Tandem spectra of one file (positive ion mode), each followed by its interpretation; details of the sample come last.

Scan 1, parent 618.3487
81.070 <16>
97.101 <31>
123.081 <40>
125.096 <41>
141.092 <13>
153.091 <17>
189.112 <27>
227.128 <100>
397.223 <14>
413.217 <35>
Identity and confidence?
Best ion formula, uncertain: C30H52NO12+. This ion alone may not settle the call. RT = 4.6 min

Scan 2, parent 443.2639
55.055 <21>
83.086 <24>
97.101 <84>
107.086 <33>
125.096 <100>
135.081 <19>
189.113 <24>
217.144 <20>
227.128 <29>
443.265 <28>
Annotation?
Best ion formula, uncertain: C23H39O8+. RT = 4.7 min

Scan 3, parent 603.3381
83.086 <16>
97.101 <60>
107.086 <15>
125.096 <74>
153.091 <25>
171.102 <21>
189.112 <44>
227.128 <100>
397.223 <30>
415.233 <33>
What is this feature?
Best ion formula, uncertain: C30H51O12+. RT = 4.7 min

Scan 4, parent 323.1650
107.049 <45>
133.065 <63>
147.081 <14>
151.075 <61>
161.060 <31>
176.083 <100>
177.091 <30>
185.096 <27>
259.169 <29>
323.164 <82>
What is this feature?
Formula candidates: C21H23O3+ (score 0.81, explains 96%). By mass alone: 151.075 C9H11O2+, 107.049 C7H7O+. RT = 4.8 min

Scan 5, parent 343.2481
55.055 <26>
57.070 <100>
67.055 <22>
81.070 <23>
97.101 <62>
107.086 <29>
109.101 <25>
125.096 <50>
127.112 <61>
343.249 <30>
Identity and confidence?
Best ion formula, uncertain: C19H35O5+. RT = 4.8 min

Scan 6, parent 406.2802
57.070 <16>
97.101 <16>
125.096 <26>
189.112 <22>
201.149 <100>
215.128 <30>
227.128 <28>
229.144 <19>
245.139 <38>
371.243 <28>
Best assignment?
Best ion formula, uncertain: C20H40NO7+. RT = 4.9 min

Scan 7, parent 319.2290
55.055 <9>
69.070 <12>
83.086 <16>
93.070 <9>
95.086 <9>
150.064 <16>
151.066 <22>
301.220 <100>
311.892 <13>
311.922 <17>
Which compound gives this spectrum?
Best ion formula, uncertain: C20H31O3+. RT = 4.9 min

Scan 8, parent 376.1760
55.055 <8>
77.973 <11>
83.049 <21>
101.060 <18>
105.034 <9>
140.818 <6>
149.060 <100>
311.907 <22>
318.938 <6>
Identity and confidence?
[M+NH4]+ of C20H22O6; best candidate, uncertain: Triethylene glycol dibenzoate, O=C(OCCOCCOCCOC(=O)c1ccccc1)c1ccccc1. RT = 5.0 min.
Possible structures for C20H22O6 [M+NH4]+ (probability): Triethylene glycol dibenzoate, O=C(OCCOCCOCCOC(=O)c1ccccc1)c1ccccc1, p=0.67 | something else, p=0.33

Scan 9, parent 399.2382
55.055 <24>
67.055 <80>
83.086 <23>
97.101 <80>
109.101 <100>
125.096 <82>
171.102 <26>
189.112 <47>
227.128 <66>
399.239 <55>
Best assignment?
C21H35O7+; most likely C21H34O7 as [M+H]+. No structure assigned. RT = 5.0 min

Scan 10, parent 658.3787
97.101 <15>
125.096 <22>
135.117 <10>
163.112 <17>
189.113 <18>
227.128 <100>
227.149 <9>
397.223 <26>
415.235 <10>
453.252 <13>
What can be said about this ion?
C33H56NO12+; most likely C33H52O12 as [M+NH4]+. No structure assigned. RT = 5.0 min

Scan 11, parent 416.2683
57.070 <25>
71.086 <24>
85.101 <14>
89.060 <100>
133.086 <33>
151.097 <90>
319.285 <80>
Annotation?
[M+NH4]+ of C18H38O7S; a weak lead is 2-[2-(2-dodecoxyethoxy)ethoxy]ethyl hydrogen sulfate, CCCCCCCCCCCCOCCOCCOCCOS(=O)(=O)O or something close to it. RT = 5.2 min.
Possible structures for C18H38O7S [M+NH4]+ (probability): 2-[2-(2-dodecoxyethoxy)ethoxy]ethyl hydrogen sulfate, CCCCCCCCCCCCOCCOCCOCCOS(=O)(=O)O, p=0.69 | something else, p=0.31

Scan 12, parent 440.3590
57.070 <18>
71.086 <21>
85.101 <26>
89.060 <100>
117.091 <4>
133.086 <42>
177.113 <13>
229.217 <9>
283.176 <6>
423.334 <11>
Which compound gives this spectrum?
[M+NH4]+ of C22H46O7; a weak lead is CCCCCCCCCCOCCOCCOCCOCCOCCOCCO or something close to it. Class: Organooxygen compounds. RT = 5.3 min.
Possible structures for C22H46O7 [M+NH4]+ (probability): CCCCCCCCCCOCCOCCOCCOCCOCCOCCO, p=0.64 | CC(C)CCCCCCCOCCOCCOCCOCCOCCOCCO, p=0.06 | something else, p=0.30

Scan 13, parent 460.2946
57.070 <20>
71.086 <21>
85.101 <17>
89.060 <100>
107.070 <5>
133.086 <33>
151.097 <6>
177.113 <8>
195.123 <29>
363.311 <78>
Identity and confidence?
[M+NH4]+ of C20H42O8S; probably CCCCCCCCCCCCOCCOCCOCCOCCOS(=O)(=O)O or a near isomer. Class: Organic sulfuric acids and derivatives. RT = 5.3 min.
Possible structures for C20H42O8S [M+NH4]+ (probability): CCCCCCCCCCCCOCCOCCOCCOCCOS(=O)(=O)O, p=0.74 | something else, p=0.26

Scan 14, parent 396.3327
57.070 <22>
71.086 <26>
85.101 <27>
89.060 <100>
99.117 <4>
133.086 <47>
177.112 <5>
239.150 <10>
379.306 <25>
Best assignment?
[M+NH4]+ of C20H42O6; a weak lead is 2-[2-[2-[2-(2-decoxyethoxy)ethoxy]ethoxy]ethoxy]ethanol, CCCCCCCCCCOCCOCCOCCOCCOCCO or something close to it. Class: Organooxygen compounds. RT = 5.3 min.
Possible structures for C20H42O6 [M+NH4]+ (probability): 2-[2-[2-[2-(2-decoxyethoxy)ethoxy]ethoxy]ethoxy]ethanol, CCCCCCCCCCOCCOCCOCCOCCOCCO, p=0.53 | CCCCC(C)CCCCOCCOCCOCCOCCOCCO, p=0.06 | CCCCCCC(C)CCOCCOCCOCCOCCOCCO, p=0.05 | CC(C)CCCCCCCOCCOCCOCCOCCOCCO, p=0.04 | CCCCCC(C)CCCOCCOCCOCCOCCOCCO, p=0.04 | something else, p=0.28

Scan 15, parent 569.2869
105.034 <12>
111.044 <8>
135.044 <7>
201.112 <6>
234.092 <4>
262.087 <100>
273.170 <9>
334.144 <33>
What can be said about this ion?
Formula candidates: C31H41N2O8+ (score 0.21, explains 100%). By mass alone: 111.044 C6H7O2+. RT = 5.3 min

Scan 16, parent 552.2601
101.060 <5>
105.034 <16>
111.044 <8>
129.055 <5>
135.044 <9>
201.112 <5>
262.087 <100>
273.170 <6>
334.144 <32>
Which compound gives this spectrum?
Formula candidates: C31H38NO8+ (score 0.76, explains 87%). If right, neutral C31H37NO8, [M+H]+. By mass alone: 111.044 C6H7O2+. RT = 5.3 min

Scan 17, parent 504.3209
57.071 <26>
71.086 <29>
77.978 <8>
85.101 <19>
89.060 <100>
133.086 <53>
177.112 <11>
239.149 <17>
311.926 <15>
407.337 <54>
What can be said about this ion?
[M+NH4]+ of C22H46O9S; probably C12-alkyl-5-ethoxy-sulfate, CCCCCCCCCCCCOCCOCCOCCOCCOCCOS(=O)(=O)O or a near isomer. Class: Organic sulfuric acids and derivatives. RT = 5.3 min.
Possible structures for C22H46O9S [M+NH4]+ (probability): C12-alkyl-5-ethoxy-sulfate, CCCCCCCCCCCCOCCOCCOCCOCCOCCOS(=O)(=O)O, p=0.71 | something else, p=0.29

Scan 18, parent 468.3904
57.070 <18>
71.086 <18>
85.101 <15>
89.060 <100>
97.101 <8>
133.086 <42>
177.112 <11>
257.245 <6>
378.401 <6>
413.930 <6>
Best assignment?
[M+NH4]+ of C24H50O7; a weak lead is Hexaethylene glycol monododecyl ether, CCCCCCCCCCCCOCCOCCOCCOCCOCCOCCO or something close to it. Class: Organooxygen compounds. RT = 5.3 min.
Possible structures for C24H50O7 [M+NH4]+ (probability): Hexaethylene glycol monododecyl ether, CCCCCCCCCCCCOCCOCCOCCOCCOCCOCCO, p=0.55 | something else, p=0.45

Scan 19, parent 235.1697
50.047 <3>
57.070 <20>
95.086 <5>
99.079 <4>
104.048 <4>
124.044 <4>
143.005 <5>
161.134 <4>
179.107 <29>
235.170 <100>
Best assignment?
C15H23O2+; most likely C15H22O2 as [M+H]+. No structure assigned. This scan alone may not settle the call. RT = 5.3 min.
Possible structures for C15H22O2 [M+H]+ (probability): 3,5-Ditert-butyl-4-hydroxybenzaldehyde, CC(C)(C)c1cc(C=O)cc(C(C)(C)C)c1O, p=0.43 | 3,5-Di-tert-butylsalicylaldehyde, CC(C)(C)c1cc(C=O)c(O)c(C(C)(C)C)c1, p=0.05 | something else, p=0.52

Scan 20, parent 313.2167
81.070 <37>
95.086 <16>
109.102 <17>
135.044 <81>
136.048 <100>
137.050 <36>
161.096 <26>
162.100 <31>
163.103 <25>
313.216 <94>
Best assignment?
Best ion formula, uncertain: C21H29O2+. This scan alone may not settle the call. RT = 5.4 min.
Possible structures for C21H28O2 [M+H]+ (probability): Avarone, CC1=CCCC2C1(C)CCC(C)C2(C)CC1=CC(=O)C=CC1=O, p=0.08 | CC1(OC(=O)C2CC3C=CC2C3)CC2CC1C1C3CCC(C3)C21, p=0.05 | C=CC(C)(C=Cc1ccc(OC(=O)CC)cc1)CCC=C(C)C, p=0.03 | something else, p=0.84

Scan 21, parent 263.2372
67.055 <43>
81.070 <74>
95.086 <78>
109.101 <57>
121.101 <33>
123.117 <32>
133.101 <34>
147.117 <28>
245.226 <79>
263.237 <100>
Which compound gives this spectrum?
Ion formula C18H31O+; adduct and structure open. Class: Fatty Acyls. RT = 5.5 min

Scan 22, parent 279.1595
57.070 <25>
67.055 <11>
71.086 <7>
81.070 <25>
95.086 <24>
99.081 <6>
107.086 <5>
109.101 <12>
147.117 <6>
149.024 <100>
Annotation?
[M+H]+ of C16H22O4; a weak lead is Dibutyl phthalate, CCCCOC(=O)c1ccccc1C(=O)OCCCC or something close to it. Class: Benzene and substituted derivatives. RT = 5.6 min.
Possible structures for C16H22O4 [M+H]+ (probability): Dibutyl phthalate, CCCCOC(=O)c1ccccc1C(=O)OCCCC, p=0.66 | Diisobutyl phthalate, CC(C)COC(=O)c1ccccc1C(=O)OCC(C)C, p=0.06 | something else, p=0.28

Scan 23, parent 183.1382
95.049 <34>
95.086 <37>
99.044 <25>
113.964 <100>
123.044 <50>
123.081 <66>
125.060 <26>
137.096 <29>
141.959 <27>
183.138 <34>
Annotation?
C11H19O2+; most likely C11H18O2 as [M+H]+. No structure assigned. RT = 5.7 min

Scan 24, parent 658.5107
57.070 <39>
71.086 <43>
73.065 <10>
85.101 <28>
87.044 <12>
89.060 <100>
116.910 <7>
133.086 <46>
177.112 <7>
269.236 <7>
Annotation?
[M+NH4]+ of C33H68O11; a weak lead is C13-Alcohol-10-ethoxylate, CCCCCCCCCCCCCOCCOCCOCCOCCOCCOCCOCCOCCOCCOCCO or something close to it. Class: Organooxygen compounds. RT = 5.7 min.
Possible structures for C33H68O11 [M+NH4]+ (probability): C13-Alcohol-10-ethoxylate, CCCCCCCCCCCCCOCCOCCOCCOCCOCCOCCOCCOCCOCCOCCO, p=0.38 | CC(C)CCCCCCCCCCOCCOCCOCCOCCOCCOCCOCCOCCOCCOCCO, p=0.04 | something else, p=0.58

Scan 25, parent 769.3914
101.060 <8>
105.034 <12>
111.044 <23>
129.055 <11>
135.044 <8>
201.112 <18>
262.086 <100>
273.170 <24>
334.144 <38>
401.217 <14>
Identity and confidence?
By mass alone: 129.055 C6H9O3+, 111.044 C6H7O2+, 101.060 C5H9O2+. RT = 5.8 min

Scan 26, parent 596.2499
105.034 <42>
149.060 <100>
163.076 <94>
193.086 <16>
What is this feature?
C32H38NO10+; most likely C32H34O10 as [M+NH4]+. No structure assigned. RT = 5.8 min

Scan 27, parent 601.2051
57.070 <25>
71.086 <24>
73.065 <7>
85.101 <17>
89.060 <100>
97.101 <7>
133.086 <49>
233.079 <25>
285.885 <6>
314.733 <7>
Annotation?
C32H34NaO10+; most likely C32H34O10 as [M+Na]+. No structure assigned. This ion alone may not settle the call. RT = 5.8 min

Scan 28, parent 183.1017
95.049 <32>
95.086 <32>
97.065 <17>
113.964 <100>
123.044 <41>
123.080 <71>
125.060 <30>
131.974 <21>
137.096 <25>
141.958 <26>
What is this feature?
C10H15O3+; most likely C10H14O3 as [M+H]+. No structure assigned. RT = 5.8 min

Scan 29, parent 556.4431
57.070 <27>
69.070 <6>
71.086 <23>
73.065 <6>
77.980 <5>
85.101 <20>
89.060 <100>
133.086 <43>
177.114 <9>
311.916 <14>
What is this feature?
[M+NH4]+ of C28H58O9; probably Octaethylene glycol monododecyl ether, CCCCCCCCCCCCOCCOCCOCCOCCOCCOCCOCCOCCO or a near isomer. Class: Organooxygen compounds. RT = 5.8 min.
Possible structures for C28H58O9 [M+NH4]+ (probability): Octaethylene glycol monododecyl ether, CCCCCCCCCCCCOCCOCCOCCOCCOCCOCCOCCOCCO, p=0.73 | something else, p=0.27

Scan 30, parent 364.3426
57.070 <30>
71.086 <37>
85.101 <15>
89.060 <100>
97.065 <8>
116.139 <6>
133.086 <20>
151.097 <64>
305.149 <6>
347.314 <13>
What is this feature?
[M+NH4]+ of C20H42O4; a weak lead is 2-[2-(2-tetradecoxyethoxy)ethoxy]ethanol, CCCCCCCCCCCCCCOCCOCCOCCO or something close to it. RT = 5.9 min.
Possible structures for C20H42O4 [M+NH4]+ (probability): 2-[2-(2-tetradecoxyethoxy)ethoxy]ethanol, CCCCCCCCCCCCCCOCCOCCOCCO, p=0.40 | something else, p=0.60

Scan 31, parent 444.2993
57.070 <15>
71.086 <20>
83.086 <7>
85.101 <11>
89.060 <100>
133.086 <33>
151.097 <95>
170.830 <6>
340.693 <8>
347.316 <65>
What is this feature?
[M+NH4]+ of C20H42O7S; probably 2-[2-(2-tetradecoxyethoxy)ethoxy]ethyl hydrogen sulfate, CCCCCCCCCCCCCCOCCOCCOCCOS(=O)(=O)O or a near isomer. Class: Organic sulfuric acids and derivatives. RT = 5.9 min.
Possible structures for C20H42O7S [M+NH4]+ (probability): 2-[2-(2-tetradecoxyethoxy)ethoxy]ethyl hydrogen sulfate, CCCCCCCCCCCCCCOCCOCCOCCOS(=O)(=O)O, p=0.70 | something else, p=0.30

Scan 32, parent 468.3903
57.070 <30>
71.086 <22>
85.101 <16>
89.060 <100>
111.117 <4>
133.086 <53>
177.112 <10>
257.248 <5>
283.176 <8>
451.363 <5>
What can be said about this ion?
[M+NH4]+ of C24H50O7; a weak lead is Hexaethylene glycol monododecyl ether, CCCCCCCCCCCCOCCOCCOCCOCCOCCOCCO or something close to it. Class: Organooxygen compounds. RT = 5.9 min.
Possible structures for C24H50O7 [M+NH4]+ (probability): Hexaethylene glycol monododecyl ether, CCCCCCCCCCCCOCCOCCOCCOCCOCCOCCO, p=0.56 | something else, p=0.44

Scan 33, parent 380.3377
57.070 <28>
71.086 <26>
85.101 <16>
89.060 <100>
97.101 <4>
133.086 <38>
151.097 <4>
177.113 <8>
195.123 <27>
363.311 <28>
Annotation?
[M+NH4]+ of C20H42O5; probably 3,6,9,12-Tetraoxatetracosan-1-ol, CCCCCCCCCCCCOCCOCCOCCOCCO or a near isomer. Class: Organooxygen compounds. RT = 5.9 min.
Possible structures for C20H42O5 [M+NH4]+ (probability): 3,6,9,12-Tetraoxatetracosan-1-ol, CCCCCCCCCCCCOCCOCCOCCOCCO, p=0.80 | 2-[2-[2-[2-(5-methylundecoxy)ethoxy]ethoxy]ethoxy]ethanol, CCCCCCC(C)CCCCOCCOCCOCCOCCO, p=0.05 | something else, p=0.15

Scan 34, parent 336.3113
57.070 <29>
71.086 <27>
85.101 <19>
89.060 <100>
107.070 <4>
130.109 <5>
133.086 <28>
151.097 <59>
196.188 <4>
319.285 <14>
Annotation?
[M+NH4]+ of C18H38O4; probably Triethylene Glycol Monododecyl Ether, CCCCCCCCCCCCOCCOCCOCCO or a near isomer. Class: Organooxygen compounds. RT = 6.0 min.
Possible structures for C18H38O4 [M+NH4]+ (probability): Triethylene Glycol Monododecyl Ether, CCCCCCCCCCCCOCCOCCOCCO, p=0.79 | 2-[2-[2-(10-methylundecoxy)ethoxy]ethoxy]ethanol, CC(C)CCCCCCCCCOCCOCCOCCO, p=0.03 | something else, p=0.18

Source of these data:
Sample origin: Homo sapiens
Acquired on: Q Exactive
Run details: material: skin swab
Project: Pharm vs Control Skin study
